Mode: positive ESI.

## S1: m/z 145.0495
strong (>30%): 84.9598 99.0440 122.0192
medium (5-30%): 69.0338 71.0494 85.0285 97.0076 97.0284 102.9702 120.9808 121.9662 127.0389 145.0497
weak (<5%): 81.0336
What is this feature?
Tentative composition C6H9O4+. Some main peaks are unassigned, so the spectrum may be mixed. Retention time: 9.5 min.

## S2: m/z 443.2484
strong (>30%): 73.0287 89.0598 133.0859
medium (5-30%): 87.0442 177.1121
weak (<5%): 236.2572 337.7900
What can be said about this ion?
C19H39O11+; most likely C19H38O11 as [M+H]+. No structure assigned. (p = 0.76). Retention time: 9.5 min.
Possible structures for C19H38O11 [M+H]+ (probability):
- O=COCCOCCOCCOCCOCCOCCOCCOCCOCCO (in silico): 0.17
- O=C(O)CCOCCOCCOCCOCCOCCOCCOCCOCCO: 0.05
- none of these: 0.78
Peak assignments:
- 73.0287: C3H5O2+
- 87.0442: C4H7O2+
- 89.0598: C4H9O2+
- 133.0859: C6H13O3+
- 177.1121: C8H17O4+

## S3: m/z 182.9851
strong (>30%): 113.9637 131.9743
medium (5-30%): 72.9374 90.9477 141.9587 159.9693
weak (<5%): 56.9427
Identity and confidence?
Likely inorganic or metal-containing ion. (p = 0.80). Retention time: 9.4 min.

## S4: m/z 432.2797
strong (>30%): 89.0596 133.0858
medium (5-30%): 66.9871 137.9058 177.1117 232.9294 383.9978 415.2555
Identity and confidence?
[M+NH4]+ of C18H38O10, probably Nonaethylene glycol, OCCOCCOCCOCCOCCOCCOCCOCCOCCO. Class: Organooxygen compounds. (p = 0.86). Retention time: 9.5 min.
Possible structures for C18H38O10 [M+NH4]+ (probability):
- Nonaethylene glycol, OCCOCCOCCOCCOCCOCCOCCOCCOCCO: 0.86
- none of these: 0.14
Peak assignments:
- 89.0596: C4H9O2+ (piece *CCOCCO)
- 133.0858: C6H13O3+ (piece *CCOCCOCCO)
- 177.1117: C8H17O4+ (piece *CCOCCOCCOCCO)

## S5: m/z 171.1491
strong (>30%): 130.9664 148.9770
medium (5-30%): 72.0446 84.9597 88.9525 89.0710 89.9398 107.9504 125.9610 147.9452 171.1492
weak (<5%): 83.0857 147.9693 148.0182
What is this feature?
Tentative composition C9H19N2O+. Some main peaks are unassigned, so the spectrum may be mixed. Retention time: 9.4 min.

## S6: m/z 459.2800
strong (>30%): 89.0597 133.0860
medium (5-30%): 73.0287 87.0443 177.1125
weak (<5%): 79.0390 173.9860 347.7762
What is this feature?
[M+H]+ of C20H42O11; probably decaethylene glycol, OCCOCCOCCOCCOCCOCCOCCOCCOCCOCCO or a near isomer. Class: Organooxygen compounds. (p = 0.88). Retention time: 9.5 min.
Possible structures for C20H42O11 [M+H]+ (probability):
- decaethylene glycol, OCCOCCOCCOCCOCCOCCOCCOCCOCCOCCO: 0.46
- none of these: 0.54
Peak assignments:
- 73.0287: C3H5O2+
- 87.0443: C4H7O2+
- 89.0597: C4H9O2+
- 133.0860: C6H13O3+
- 177.1125: C8H17O4+

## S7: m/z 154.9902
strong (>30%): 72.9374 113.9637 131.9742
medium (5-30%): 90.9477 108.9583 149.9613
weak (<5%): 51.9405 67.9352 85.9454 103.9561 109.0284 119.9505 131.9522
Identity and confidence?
Likely inorganic or metal-containing ion. (p = 0.80). Retention time: 9.4 min.

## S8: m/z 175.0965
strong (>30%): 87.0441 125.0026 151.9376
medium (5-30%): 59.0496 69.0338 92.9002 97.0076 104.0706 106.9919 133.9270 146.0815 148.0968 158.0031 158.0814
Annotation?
C8H15O4+; most likely C8H14O4 as [M+H]+. No structure assigned. Some main peaks are unassigned, so the spectrum may be mixed. Retention time: 9.4 min.

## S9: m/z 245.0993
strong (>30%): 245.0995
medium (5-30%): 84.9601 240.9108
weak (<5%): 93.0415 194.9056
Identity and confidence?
Likely inorganic or metal-containing ion. A better scan would help confirm this. (p = 0.78). Retention time: 9.5 min.

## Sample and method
Mass spectrometer: Q Exactive
Preparation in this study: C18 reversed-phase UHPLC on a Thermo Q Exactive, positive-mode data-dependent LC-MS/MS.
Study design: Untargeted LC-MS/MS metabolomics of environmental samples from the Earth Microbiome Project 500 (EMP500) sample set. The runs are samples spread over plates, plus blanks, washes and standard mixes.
Run details: method: C18 reversed-phase UHPLC, Q Exactive, positive mode; material: standard mix; run type: standard
Dataset: EMP 500 Metabolomics
